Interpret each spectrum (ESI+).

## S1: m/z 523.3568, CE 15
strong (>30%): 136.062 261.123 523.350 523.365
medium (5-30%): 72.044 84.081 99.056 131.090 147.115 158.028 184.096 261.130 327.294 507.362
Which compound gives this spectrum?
Formula candidates: C29H51N2O4S+ 0.15. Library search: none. Retention time: 11.4 min.

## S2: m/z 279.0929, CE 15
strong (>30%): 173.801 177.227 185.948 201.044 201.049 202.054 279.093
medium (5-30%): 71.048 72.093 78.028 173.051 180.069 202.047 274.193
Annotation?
Ion formula probably C18H16OP+. Much of the strong signal is not assigned to this ion. Retention time: 11.4 min.

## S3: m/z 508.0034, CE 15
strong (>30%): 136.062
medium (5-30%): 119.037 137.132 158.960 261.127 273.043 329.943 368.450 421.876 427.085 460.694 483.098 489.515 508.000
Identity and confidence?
Ion formula probably C10H17N5O13P3+. Confidence 0.76. Retention time: 11.4 min.

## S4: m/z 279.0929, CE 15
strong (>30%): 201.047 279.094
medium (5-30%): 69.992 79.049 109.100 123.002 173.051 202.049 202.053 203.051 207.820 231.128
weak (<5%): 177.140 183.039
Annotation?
C18H16OP+; most likely C18H15OP as [M+H]+. No structure assigned. Class: Benzene and substituted derivatives. A better scan would help confirm this. Confidence 0.93. Retention time: 11.4 min.
Annotated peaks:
m/z 201.047 C12H10OP+ (C6H6 lost)
m/z 279.094 C18H16OP+ (precursor)
Ranked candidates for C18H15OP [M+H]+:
Triphenylphosphine oxide, O=P(c1ccccc1)(c1ccccc1)c1ccccc1 (0.10)
not listed (0.90)

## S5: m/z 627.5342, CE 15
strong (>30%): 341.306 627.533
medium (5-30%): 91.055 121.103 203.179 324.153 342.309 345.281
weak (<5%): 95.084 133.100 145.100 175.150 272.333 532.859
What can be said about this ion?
Ion formula probably C41H71O4+. Retention time: 11.4 min.
Annotated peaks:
m/z 91.055 C7H7+
m/z 95.084 C7H11+
m/z 133.100 C10H13+
m/z 145.100 C11H13+
m/z 203.179 C15H23+
m/z 341.306 C21H41O3+
m/z 345.281 C23H37O2+
m/z 627.533 C41H71O4+ (precursor)

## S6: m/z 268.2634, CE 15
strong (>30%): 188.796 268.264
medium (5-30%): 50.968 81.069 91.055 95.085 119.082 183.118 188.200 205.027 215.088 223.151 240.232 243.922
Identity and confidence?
Mass differences fit C2H4 to 240.232. No confident formula. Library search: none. Retention time: 11.4 min.

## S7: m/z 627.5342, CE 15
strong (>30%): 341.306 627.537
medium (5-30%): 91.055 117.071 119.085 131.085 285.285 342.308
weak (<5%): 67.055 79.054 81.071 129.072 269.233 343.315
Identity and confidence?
No confident formula. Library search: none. Retention time: 11.4 min.

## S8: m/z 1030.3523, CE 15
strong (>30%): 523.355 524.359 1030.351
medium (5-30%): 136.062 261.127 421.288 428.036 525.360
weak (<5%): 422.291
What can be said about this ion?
Composition C39H67N7O17P3S+; not identified further. Much of the strong signal is not assigned to this ion. Retention time: 11.5 min.

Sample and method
Acquired on: Waters SYNAPT G2-S
